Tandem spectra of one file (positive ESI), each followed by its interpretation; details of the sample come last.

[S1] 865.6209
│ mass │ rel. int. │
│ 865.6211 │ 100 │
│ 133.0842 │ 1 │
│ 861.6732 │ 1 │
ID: Tentative composition C44H90NaO14+. Another ion of the same compound would help confirm this. RT 11.0 min.

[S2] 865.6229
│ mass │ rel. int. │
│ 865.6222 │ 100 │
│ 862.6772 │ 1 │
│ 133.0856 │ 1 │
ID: Tentative composition C44H90NaO14+. Another ion of the same compound would help confirm this. RT 11.0 min.

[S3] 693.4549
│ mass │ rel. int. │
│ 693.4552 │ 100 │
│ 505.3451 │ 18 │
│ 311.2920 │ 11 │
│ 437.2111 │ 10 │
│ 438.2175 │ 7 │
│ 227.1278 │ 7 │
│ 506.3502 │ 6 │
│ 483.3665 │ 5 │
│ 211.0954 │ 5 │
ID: Tentative composition C37H66NaO10+. RT 10.8 min.
Peaks:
311.2920: C20H39O2+
437.2111: C21H34NaO8+
505.3451: C28H50NaO6+ loss of C9H16O4
693.4552: C37H66NaO10+ precursor

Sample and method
Organism listed for the study: Homo sapiens
MS platform: maXis
This injection: health: asthma; material: child mattress dust
Dataset: Mattress Dust
Repository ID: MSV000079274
